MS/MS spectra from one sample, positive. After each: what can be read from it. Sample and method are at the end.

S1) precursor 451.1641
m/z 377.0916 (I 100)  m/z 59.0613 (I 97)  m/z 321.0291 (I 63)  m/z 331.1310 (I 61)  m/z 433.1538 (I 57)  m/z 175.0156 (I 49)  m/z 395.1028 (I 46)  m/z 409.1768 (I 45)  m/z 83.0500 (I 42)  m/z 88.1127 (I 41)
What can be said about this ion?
Mass differences fit H2O to 433.1538, C4H8 to 395.1028. Small ions: 88.1127 C5H14N+, 59.0613 C2H7N2+. Eluted at 2.4 min.

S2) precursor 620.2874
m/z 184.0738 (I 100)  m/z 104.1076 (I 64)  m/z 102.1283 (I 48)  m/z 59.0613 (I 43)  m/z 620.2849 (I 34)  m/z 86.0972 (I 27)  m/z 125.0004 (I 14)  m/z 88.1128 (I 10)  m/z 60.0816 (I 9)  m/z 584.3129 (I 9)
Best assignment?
Small ions: 104.1076 C5H14NO+, 102.1283 C6H16N+, 88.1128 C5H14N+, 86.0972 C5H12N+, 60.0816 C3H10N+, 59.0613 C2H7N2+. Commonly read as 104.1076 (choline), though other structures fit. Eluted at 2.4 min.

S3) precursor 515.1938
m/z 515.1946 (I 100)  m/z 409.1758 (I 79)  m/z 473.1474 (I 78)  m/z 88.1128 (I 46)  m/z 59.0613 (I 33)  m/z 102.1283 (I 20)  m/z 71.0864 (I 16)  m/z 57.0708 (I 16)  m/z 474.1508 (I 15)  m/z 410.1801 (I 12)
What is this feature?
Tentative composition C22H38NaO8P2+. Another ion of the same compound would help confirm this. Eluted at 2.4 min.

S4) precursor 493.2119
m/z 451.1653 (I 100)(C19H33O8P2+ (C3H6 lost))  m/z 331.1310 (I 58)  m/z 175.0158 (I 42)(C6H8O4P+)  m/z 395.1026 (I 35)(C15H25O8P2+ (C7H14 lost))  m/z 83.0499 (I 27)(C5H7O+)  m/z 377.0919 (I 27)(C15H23O7P2+)  m/z 165.0314 (I 21)(C5H10O4P+)  m/z 117.0105 (I 20)  m/z 433.1544 (I 19)(C19H31O7P2+ (C3H8O lost))  m/z 59.0613 (I 18)
What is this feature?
Tentative composition C22H39O8P2+. Another ion of the same compound would help confirm this. Estimated probability 0.85. Eluted at 2.4 min.

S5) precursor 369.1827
m/z 83.0499 (I 100)(C5H7O+)  m/z 313.1205 (I 75)(C17H17N2O4+ (C4H8 lost))  m/z 257.0568 (I 13)(C13H9N2O4+)  m/z 369.1823 (I 13)(precursor)  m/z 85.0291 (I 13)(C4H5O2+)  m/z 175.0159 (I 11)  m/z 59.0613 (I 8)(C2H7N2+)  m/z 314.1227 (I 7)  m/z 119.0494 (I 6)(C8H7O+)  m/z 55.0551 (I 6)(C4H7+)
Which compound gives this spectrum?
Tentative composition C21H25N2O4+. A better scan would help confirm this. Estimated probability 0.71. Eluted at 2.4 min.

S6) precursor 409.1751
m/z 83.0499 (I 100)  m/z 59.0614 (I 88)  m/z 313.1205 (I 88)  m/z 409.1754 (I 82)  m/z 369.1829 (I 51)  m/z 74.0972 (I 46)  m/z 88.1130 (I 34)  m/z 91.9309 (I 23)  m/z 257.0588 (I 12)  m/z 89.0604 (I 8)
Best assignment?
Tentative formulas, best first: C23H25N2O5+, score 0.24. Small ions: 89.0604 C4H9O2+, 88.1130 C5H14N+, 74.0972 C4H12N+, 59.0614 C2H7N2+. Eluted at 2.4 min.

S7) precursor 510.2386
m/z 451.1654 (I 100)(C19H33O8P2+ (C3H9N lost))  m/z 331.1313 (I 59)  m/z 493.2130 (I 54)(C22H39O8P2+ (NH3 lost))  m/z 395.1029 (I 39)(C15H25O8P2+)  m/z 175.0158 (I 33)(C6H8O4P+)  m/z 387.1938 (I 23)  m/z 165.0315 (I 23)(C5H10O4P+)  m/z 433.1552 (I 22)(C19H31O7P2+ (C3H11NO lost))  m/z 83.0499 (I 21)(C5H7O+)  m/z 377.0921 (I 19)
Annotation?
Ion C22H42NO8P2+, likely [M+NH4]+ of C22H38O8P2; structure open. Estimated probability 0.86. Eluted at 2.3 min.

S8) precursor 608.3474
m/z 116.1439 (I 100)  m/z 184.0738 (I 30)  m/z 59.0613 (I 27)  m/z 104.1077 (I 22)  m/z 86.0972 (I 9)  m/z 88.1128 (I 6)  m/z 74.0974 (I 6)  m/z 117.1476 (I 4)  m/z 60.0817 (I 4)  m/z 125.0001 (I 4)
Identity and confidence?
Small ions: 116.1439 C7H18N+, 104.1077 C5H14NO+, 88.1128 C5H14N+, 86.0972 C5H12N+, 74.0974 C4H12N+, 59.0613 C2H7N2+. Commonly read as 104.1077 (choline), though other structures fit. Eluted at 2.4 min.

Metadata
Organism or sample type: Homo sapiens
Instrument: Q-Exactive
Preparation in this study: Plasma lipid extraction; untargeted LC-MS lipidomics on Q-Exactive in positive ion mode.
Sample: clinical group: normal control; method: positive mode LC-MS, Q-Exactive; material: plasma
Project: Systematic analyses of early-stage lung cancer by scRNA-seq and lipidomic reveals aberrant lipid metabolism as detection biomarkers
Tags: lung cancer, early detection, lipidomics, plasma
